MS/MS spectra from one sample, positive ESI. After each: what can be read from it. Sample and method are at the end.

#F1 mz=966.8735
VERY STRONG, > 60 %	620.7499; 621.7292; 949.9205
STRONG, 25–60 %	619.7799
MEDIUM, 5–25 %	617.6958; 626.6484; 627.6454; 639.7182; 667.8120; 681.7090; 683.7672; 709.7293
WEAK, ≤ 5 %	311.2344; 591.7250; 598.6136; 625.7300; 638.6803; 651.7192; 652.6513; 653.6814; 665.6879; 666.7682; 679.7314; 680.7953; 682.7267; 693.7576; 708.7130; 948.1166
Best ion formula, uncertain: C63H114NO5+. What was isolated is the M+2 isotope of that ion. Eluted at 4364 s.

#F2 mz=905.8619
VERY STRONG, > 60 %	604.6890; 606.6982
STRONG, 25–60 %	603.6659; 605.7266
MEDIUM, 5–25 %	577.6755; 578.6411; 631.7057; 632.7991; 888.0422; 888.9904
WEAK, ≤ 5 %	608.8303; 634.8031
Best ion formula, uncertain: C57H113N2O5+. Another ion of the same compound would help confirm this. Eluted at 4378 s.

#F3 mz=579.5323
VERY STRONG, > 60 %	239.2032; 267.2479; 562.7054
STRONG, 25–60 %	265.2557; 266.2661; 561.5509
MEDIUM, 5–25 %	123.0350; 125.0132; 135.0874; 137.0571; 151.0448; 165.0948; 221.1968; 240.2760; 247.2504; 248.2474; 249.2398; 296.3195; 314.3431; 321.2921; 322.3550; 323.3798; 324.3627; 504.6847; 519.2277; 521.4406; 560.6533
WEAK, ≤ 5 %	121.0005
Composition C37H71O4+; not identified further. This scan alone may not settle the call. Eluted at 4374 s.

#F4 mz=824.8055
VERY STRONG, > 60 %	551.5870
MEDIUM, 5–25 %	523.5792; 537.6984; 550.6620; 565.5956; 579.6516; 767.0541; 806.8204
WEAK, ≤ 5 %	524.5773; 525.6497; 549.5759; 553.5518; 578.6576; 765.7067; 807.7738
Best ion formula, uncertain: C52H106NO5+. This scan alone may not settle the call. Eluted at 4363 s.

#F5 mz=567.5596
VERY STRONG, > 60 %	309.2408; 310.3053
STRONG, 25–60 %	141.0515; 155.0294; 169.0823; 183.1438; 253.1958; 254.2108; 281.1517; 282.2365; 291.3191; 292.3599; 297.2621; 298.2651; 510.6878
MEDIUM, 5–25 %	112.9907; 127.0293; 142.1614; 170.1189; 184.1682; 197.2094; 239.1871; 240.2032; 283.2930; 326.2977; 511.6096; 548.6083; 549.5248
Best ion formula, uncertain: C39H71N2+. This scan alone may not settle the call. Eluted at 4382 s.

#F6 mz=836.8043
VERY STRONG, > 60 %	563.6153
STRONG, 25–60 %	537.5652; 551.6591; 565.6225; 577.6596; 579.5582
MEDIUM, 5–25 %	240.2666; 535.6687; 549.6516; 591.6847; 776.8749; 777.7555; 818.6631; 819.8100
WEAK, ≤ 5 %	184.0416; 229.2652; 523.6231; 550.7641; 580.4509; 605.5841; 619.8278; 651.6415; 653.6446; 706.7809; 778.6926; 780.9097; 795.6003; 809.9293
Best ion formula, uncertain: C53H106NO5+. Eluted at 4370 s.

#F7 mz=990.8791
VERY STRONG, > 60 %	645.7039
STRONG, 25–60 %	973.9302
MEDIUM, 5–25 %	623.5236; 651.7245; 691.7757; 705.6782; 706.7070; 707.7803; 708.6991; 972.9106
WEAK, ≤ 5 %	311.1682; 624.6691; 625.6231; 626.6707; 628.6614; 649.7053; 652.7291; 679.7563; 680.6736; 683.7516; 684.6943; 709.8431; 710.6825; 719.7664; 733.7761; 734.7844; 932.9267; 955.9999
Best ion formula, uncertain: C65H116NO5+. This scan alone may not settle the call. Eluted at 4364 s.

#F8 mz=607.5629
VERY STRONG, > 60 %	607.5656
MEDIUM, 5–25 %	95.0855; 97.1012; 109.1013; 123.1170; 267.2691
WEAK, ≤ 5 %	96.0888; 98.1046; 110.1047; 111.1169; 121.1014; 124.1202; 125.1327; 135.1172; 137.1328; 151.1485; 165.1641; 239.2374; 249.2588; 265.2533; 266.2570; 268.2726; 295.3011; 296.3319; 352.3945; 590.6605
Composition C39H75O4+; not identified further. Likely class: Glycerolipids. Eluted at 4356 s.
Peaks:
95.0855 C7H11+
97.1012 C7H13+
109.1013 C8H13+
111.1169 C8H15+
121.1014 C9H13+
123.1170 C9H15+
125.1327 C9H17+
135.1172 C10H15+
137.1328 C10H17+
151.1485 C11H19+
165.1641 C12H21+
239.2374 C16H31O+
249.2588 C18H33+
265.2533 C18H33O+
267.2691 C18H35O+
295.3011 C20H39O+
607.5656 C39H75O4+ (precursor)

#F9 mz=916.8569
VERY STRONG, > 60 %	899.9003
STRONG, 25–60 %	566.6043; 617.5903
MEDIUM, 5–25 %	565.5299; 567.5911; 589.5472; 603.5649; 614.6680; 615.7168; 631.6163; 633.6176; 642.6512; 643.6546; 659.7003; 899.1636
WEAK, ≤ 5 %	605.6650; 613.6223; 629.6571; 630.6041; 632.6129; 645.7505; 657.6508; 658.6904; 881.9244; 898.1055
Best ion formula, uncertain: C59H112NO5+. What was isolated is the M+2 isotope of that ion. Eluted at 4371 s.

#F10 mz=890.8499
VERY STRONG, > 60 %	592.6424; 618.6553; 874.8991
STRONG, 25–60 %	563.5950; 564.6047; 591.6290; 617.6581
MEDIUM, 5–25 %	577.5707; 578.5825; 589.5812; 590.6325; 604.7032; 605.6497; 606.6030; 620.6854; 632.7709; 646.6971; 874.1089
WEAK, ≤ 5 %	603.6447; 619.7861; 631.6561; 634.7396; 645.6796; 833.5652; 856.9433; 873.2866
Best ion formula, uncertain: C57H112NO5+. Eluted at 4373 s.

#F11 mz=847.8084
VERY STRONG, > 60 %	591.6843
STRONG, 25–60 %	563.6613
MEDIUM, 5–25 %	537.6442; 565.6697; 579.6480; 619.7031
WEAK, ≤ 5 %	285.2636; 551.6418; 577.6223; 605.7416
Best ion formula, uncertain: C55H107O5+. This scan alone may not settle the call. Eluted at 4379 s.

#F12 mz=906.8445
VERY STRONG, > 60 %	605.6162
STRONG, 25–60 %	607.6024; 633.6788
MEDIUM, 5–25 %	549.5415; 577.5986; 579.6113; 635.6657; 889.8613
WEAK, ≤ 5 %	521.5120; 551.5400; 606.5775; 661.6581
Best ion formula, uncertain: C57H112NO6+. Eluted at 4369 s.

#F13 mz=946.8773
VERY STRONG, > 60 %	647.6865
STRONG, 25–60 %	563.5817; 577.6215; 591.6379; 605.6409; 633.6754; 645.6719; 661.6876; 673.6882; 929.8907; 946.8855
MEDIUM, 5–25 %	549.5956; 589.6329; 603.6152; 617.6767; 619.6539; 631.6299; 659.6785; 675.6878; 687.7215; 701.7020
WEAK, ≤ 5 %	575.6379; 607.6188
Best ion formula, uncertain: C60H116NO6+. Eluted at 4373 s.

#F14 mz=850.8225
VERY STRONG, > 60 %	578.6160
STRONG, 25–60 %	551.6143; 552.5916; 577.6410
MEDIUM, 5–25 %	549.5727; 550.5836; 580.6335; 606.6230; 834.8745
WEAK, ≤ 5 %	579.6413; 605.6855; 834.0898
Best ion formula, uncertain: C54H108NO5+. This scan alone may not settle the call. Eluted at 4359 s.

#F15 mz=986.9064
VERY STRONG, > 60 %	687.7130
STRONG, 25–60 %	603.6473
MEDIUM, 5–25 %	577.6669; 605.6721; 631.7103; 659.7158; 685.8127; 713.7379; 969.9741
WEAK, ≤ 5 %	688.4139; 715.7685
Composition C63H120NO6+; not identified further. This scan alone may not settle the call. Eluted at 4382 s.

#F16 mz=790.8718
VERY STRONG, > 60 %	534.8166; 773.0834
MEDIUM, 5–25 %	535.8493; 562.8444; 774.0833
Best ion formula, uncertain: C54H112NO+. This scan alone may not settle the call. Eluted at 4356 s.

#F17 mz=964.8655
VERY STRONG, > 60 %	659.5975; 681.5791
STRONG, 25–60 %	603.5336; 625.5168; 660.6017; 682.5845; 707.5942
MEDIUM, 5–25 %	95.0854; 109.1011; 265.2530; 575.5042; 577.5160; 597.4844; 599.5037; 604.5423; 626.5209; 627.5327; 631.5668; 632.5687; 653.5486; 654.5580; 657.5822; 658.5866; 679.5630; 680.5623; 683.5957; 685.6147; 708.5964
Best ion formula, uncertain: C63H114NO5+. This scan alone may not settle the call. Eluted at 4359 s.

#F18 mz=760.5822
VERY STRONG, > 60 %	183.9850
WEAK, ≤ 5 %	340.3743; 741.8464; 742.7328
Best ion formula, uncertain: C42H83NO8P+. This scan alone may not settle the call. Much of the strong signal is not assigned to this ion. Eluted at 4365 s.

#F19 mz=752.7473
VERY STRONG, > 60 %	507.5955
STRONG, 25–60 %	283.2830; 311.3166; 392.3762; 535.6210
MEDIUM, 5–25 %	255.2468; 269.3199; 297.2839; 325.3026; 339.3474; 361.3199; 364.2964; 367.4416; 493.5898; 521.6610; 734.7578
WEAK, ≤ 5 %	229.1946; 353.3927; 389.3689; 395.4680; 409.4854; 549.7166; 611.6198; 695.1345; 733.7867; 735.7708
Best ion formula, uncertain: C48H98NO4+. This scan alone may not settle the call. Eluted at 4360 s.

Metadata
Organism: Homo sapiens
Instrument: LTQ Orbitrap Velos
Time: 12 hours
Method: lipidomics, positive mode
Treatment: MERS-CoV delta16 mutant infection
Material: Calu-3 2B4 cells
Title: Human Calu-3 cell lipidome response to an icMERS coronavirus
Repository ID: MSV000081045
